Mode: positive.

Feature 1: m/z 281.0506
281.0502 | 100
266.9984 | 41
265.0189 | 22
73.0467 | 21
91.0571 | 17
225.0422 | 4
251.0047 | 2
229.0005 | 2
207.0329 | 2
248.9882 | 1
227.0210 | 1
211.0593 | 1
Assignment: Likely siloxane background ion. Observed at 61 s.

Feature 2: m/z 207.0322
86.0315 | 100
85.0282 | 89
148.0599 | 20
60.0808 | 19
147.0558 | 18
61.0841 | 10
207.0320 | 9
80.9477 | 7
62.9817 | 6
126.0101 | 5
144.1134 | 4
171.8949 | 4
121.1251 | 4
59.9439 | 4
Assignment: Likely inorganic or metal-containing ion. This scan alone may not settle the call. Observed at 62 s.

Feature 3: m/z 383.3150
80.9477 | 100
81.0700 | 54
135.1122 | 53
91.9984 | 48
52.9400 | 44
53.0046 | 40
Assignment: The ion is C23H43O4+. This scan alone may not settle the call. Some main peaks are unassigned, so the spectrum may be mixed. Observed at 62 s.

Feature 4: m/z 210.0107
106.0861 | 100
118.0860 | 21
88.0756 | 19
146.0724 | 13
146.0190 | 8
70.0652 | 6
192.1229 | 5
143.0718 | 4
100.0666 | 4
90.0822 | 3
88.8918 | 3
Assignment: No annotation. Observed at 63 s.

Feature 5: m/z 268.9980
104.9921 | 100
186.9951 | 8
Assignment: Likely salt cluster ion: C6H9O6Na4+. Observed at 64 s.

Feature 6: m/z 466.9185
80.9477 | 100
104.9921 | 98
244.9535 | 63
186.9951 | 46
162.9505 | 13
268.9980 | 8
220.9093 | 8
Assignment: Likely salt cluster ion: C8H12O8Cl2Na7+. Observed at 65 s.

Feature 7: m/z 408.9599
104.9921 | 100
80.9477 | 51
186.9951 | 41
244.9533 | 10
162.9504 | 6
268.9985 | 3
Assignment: Likely salt cluster ion: C8H12O8ClNa6+. Observed at 66 s.

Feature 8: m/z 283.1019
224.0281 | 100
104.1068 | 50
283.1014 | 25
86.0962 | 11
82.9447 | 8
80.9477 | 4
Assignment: Neutral losses: C3H9N to 224.0281. Low-mass fragments fit 104.1068 C5H14NO+, 86.0962 C5H12N+. Observed at 66 s.

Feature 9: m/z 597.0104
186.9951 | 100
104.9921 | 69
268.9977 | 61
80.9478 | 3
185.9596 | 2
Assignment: Likely salt cluster ion: C14H21O14Na8+. Observed at 67 s.

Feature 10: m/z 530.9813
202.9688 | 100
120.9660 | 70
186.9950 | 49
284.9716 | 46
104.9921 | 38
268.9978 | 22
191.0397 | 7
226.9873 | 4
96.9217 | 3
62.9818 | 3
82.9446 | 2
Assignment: Likely inorganic or metal-containing ion. Observed at 67 s.

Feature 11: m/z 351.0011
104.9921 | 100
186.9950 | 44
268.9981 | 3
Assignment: Likely salt cluster ion: C8H12O8Na5+. Observed at 67 s.

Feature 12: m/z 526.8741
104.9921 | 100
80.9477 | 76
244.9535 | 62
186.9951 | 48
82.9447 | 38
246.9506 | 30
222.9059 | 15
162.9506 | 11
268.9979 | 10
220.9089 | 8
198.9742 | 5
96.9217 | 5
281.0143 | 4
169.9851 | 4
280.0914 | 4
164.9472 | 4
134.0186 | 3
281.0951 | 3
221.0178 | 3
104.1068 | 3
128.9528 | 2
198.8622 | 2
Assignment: Likely inorganic or metal-containing ion. Observed at 67 s.

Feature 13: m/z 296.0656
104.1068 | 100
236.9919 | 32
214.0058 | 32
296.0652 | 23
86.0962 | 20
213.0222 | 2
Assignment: [M+K]+ of C8H20NO6P, probably Glycero-3-phosphocholine, C[N+](C)(C)CCOP(=O)([O-])OCC(O)CO. Observed at 67 s.
Candidates for C8H20NO6P [M+K]+, with the chance of each: Glycero-3-phosphocholine, C[N+](C)(C)CCOP(=O)([O-])OCC(O)CO, p=75%; something else, p=25%
Peaks: 296.0652 precursor; 236.9919 C5H11KO6P+ (*CCOP(=O)([O-])OCC(O)CO); 104.1068 C5H14NO+ choline; 86.0962 C5H12N+

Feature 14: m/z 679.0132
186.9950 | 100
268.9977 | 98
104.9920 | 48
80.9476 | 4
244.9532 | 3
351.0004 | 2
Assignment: Tentative formulas, best first: C21H21N4O16P2S+ (score 0.12, explains 92%). Observed at 67 s.

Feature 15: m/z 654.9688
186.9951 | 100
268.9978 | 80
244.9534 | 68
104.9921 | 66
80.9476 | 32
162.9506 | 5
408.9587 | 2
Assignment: Likely salt cluster ion: C14H21O14ClNa9+. Observed at 68 s.

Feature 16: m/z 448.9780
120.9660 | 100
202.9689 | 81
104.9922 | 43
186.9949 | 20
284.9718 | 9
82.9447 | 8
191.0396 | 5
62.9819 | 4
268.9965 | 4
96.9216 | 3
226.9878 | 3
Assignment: Likely inorganic or metal-containing ion. Observed at 68 s.

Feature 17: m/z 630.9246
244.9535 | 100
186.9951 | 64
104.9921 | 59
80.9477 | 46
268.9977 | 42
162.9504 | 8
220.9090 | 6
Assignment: Likely salt cluster ion: C12H18O12Cl2Na9+. Observed at 68 s.

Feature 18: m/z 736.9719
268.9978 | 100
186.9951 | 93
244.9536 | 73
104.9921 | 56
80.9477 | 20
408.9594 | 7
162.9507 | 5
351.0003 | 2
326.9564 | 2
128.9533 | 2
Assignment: Likely salt cluster ion: C16H24O16ClNa10+. Observed at 68 s.

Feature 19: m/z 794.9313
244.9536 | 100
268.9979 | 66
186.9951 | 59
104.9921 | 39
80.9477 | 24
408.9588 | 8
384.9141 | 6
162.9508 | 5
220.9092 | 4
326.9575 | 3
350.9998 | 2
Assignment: Likely salt cluster ion: C16H24O16Cl2Na11+. Observed at 68 s.

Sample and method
Sample origin: Homo sapiens
Mass spectrometer: Thermo Q Exactive Orbitrap
Time: 24 hours
Material: lung cancer cells
Genotype: wild type
Strain: A549
Method: reversed phase C18, positive mode
Run details: sample source: A549 cell line
Study: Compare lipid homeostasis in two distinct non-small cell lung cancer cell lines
